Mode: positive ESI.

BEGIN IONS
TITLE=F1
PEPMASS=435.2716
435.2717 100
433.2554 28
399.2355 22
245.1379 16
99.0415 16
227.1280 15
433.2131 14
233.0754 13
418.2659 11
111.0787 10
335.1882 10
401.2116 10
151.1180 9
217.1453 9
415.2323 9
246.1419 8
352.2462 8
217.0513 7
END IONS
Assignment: No annotation. Observed at 4.7 min.

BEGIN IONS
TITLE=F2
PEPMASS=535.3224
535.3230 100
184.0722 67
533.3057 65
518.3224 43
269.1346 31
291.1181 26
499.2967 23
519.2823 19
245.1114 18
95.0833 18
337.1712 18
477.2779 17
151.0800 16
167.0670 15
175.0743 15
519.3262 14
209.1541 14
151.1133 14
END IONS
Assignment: Not annotated. Observed at 4.8 min.

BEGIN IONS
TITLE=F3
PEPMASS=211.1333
149.0594 100 C9H9O2+ (C3H10O lost)
105.0327 33 C7H5O+
211.1339 18 C12H19O3+ precursor
150.0622 11
193.1244 11
195.1159 9
105.0547 7 C4H9O3+
82.9871 6
139.0546 5
194.1296 5
98.0033 5
150.0985 4
125.0560 4
193.1595 3
175.1169 3
105.0730 3
165.1261 3
107.0835 3
END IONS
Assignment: The ion is C12H19O3+. A better scan would help confirm this. Observed at 4.5 min.

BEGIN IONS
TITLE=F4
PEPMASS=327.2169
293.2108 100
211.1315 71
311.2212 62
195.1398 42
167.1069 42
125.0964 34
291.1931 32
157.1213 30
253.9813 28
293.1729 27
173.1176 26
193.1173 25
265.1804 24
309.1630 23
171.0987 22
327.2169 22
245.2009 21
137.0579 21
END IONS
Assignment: The ion is C18H31O5+. Observed at 4.5 min.

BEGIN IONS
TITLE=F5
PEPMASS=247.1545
145.0861 100 C7H13O3+
89.0230 85 C3H5O3+
201.1479 12 C11H21O3+ (CH2O2 lost)
191.0930 11
135.0269 10
146.0892 10
163.0975 7 C7H15O4+ (C5H8O lost)
117.0194 6
247.1510 5
219.1562 4
173.0828 3
END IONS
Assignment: Tentative composition C12H23O5+. A better scan would help confirm this. Observed at 4.8 min.
Chance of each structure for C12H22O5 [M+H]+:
butyl 2-(2-butoxy-2-oxoethoxy)acetate, CCCCOC(=O)COCC(=O)OCCCC: 9%
dibutyl (s)-malate, CCCCOC(=O)CC(O)C(=O)OCCCC: 7%
other: 84%

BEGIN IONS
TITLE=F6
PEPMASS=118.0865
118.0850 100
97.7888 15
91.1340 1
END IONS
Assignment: The ion is C5H12NO2+. A better scan would help confirm this. Observed at 4.8 min.

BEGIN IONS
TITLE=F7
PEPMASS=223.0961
149.0235 100 C8H5O3+ (C4H10O lost)
177.0549 98 C10H9O3+ (C2H6O lost)
143.1081 14
177.0858 11
132.0412 10
177.1793 10
221.1175 10
150.0285 9
114.9362 9
165.1709 9
166.1150 9
178.0986 9
213.0838 8
137.0979 7
204.1380 7
121.0224 7
137.1305 7
178.0590 7
END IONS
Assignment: [M+H]+ of C12H14O4; best candidate, uncertain: Diethyl phthalate, CCOC(=O)c1ccccc1C(=O)OCC. Observed at 4.7 min.
Chance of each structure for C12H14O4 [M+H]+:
Diethyl phthalate, CCOC(=O)c1ccccc1C(=O)OCC: 56%
other: 44%

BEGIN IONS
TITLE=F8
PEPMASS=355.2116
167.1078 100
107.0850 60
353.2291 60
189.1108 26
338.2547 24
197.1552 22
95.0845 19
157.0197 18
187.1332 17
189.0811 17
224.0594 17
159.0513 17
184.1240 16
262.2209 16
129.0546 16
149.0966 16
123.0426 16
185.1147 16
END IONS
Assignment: Tentative composition C19H31O6+. A better scan would help confirm this. Observed at 4.7 min.

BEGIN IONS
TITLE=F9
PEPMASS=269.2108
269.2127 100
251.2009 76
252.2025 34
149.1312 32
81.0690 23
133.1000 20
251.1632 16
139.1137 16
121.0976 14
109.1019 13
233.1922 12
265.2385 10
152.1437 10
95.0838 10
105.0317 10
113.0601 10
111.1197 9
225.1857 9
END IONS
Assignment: Tentative composition C16H29O3+. Observed at 4.7 min.

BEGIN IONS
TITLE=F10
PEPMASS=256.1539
163.0761 100 C10H11O2+ (C3H11NO2 lost)
239.1292 73 C13H19O4+ (NH3 lost)
164.0777 26
237.1853 26
201.1641 17
105.0335 16 C7H5O+
117.0902 14 C6H13O2+
105.0730 12
249.1072 11
164.1558 11
165.1276 10 C11H17O+ (C2H5NO3 lost)
143.1070 10 C8H15O2+
149.0652 9
190.1708 9
196.8987 9
135.1196 9
151.1123 9 C10H15O+
155.1065 9 C9H15O2+
END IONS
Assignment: Tentative composition C13H22NO4+. Observed at 4.8 min.

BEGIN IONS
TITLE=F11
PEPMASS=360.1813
163.0761 100 C10H11O2+
105.0333 34 C7H5O+
305.2114 12
99.0788 12
106.0351 11
153.0943 10
325.1957 10
109.1008 9 C8H13+
289.1819 8
358.2002 8
217.0723 8
323.2224 7
197.0468 7
341.2372 7
206.1143 7
215.1359 7
269.0598 7
341.2018 7
END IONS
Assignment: Tentative composition C20H26NO5+. Class: Benzene and substituted derivatives. Observed at 4.6 min.

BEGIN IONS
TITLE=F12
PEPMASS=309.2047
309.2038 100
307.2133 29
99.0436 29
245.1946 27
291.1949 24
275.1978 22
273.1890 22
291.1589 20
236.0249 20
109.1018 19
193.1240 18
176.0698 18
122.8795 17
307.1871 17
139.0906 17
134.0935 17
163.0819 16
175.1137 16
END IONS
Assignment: Tentative composition C18H29O4+. A better scan would help confirm this. Some main peaks are unassigned, so the spectrum may be mixed. Observed at 4.7 min.

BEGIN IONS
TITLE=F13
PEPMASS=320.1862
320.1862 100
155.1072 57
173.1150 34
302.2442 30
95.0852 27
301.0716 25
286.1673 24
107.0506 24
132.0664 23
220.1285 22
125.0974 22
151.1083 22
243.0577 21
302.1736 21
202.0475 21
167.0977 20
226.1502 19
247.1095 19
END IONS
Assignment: Ion C18H26NO4+, likely [M+H]+ of C18H25NO4; structure open. Some main peaks are unassigned, so the spectrum may be mixed. Observed at 4.7 min.

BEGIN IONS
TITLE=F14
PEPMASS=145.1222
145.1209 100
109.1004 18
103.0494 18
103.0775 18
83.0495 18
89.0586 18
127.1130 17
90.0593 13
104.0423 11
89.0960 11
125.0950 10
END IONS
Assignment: The ion is C8H17O2+. A better scan would help confirm this. Observed at 4.7 min.

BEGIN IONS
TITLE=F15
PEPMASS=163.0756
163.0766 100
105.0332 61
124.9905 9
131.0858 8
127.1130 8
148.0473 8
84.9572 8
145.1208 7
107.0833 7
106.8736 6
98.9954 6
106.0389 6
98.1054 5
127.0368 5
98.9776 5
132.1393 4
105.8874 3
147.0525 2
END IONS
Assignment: Ion C10H11O2+, likely [M+H]+ of C10H10O2; structure open. Observed at 4.7 min.

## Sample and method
Sample origin: Homo sapiens
Acquired on: maXis
Study design: Skin and surface swab metabolomics of surfers sampled, covering body sites and the surfboard. The design compares body site and surfboard across volunteers.
Preparation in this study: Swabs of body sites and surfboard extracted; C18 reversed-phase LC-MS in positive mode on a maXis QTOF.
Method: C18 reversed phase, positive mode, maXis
Material: skin swab: Ear
Data set: Surferbiome Ireland
Repository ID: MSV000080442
